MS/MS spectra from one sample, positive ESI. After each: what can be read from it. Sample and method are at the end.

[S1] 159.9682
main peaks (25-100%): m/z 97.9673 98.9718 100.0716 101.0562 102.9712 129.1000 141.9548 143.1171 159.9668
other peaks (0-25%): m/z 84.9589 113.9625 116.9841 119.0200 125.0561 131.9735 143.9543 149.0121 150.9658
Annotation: Precursor loses CO to 131.9735, CH2O2 to 113.9625. Retention 0.6 min.

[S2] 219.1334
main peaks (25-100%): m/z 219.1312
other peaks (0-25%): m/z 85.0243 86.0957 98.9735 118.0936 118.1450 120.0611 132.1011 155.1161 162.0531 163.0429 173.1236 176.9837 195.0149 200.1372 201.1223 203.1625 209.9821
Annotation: Precursor loses H2O to 201.1223, CH2O2 + H2O to 155.1161. By mass alone: 86.0957 C5H12N+. Possible markers: 86.0957 (leucine or isoleucine immonium). Retention 0.6 min.

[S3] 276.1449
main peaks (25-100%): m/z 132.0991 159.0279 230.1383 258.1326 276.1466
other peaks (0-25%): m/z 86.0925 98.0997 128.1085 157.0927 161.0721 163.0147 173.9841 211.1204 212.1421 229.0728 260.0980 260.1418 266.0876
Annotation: Precursor loses H2O to 258.1326, CH2O2 to 230.1383. Retention 0.6 min.

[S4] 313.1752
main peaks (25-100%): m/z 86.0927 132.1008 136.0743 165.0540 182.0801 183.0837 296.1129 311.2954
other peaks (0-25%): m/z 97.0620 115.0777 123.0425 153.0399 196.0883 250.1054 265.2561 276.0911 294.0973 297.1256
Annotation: Tentative formulas, best first: C15H25N2O5+ 0.11. Retention 0.6 min.

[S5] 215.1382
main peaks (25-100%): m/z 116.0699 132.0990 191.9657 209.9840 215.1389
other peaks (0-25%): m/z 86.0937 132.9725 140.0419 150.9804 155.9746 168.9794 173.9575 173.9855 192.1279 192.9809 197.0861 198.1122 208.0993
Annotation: Tentative composition C10H19N2O3+. Much of the strong signal is not assigned to this ion. Retention 0.6 min.

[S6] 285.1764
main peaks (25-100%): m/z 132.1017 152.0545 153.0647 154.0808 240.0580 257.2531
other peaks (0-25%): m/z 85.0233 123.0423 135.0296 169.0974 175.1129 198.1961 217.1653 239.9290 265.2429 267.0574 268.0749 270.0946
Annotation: Tentative composition C12H26N2NaO4+. A better scan would help confirm this. Much of the strong signal is not assigned to this ion. Retention 0.6 min.

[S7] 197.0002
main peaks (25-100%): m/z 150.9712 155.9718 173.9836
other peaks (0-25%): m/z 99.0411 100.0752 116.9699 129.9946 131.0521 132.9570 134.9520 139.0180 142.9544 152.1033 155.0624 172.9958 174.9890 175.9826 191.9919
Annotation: Likely inorganic or metal-containing ion. Estimated probability 0.80. Retention 0.6 min.

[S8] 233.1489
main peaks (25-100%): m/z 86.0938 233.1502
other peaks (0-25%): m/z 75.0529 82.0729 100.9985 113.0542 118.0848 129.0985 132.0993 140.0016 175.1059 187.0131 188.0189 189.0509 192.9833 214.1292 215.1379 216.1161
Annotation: Tentative composition C10H21N2O4+. Retention 0.7 min.

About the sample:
Source: Mus musculus
Mass spectrometer: maXis
Study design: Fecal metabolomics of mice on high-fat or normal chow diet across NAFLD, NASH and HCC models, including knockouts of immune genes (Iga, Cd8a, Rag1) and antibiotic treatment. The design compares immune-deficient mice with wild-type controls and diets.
Material: feces
Genotype: Iga knockout
Extract: ethanol-water (9:1)
Time: 11 months
Antibiotics: none
Method: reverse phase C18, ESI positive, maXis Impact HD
Strain: C57Bl/6
Health: NASH, HCC, no IgA
Treatment: high-fat diet
Study: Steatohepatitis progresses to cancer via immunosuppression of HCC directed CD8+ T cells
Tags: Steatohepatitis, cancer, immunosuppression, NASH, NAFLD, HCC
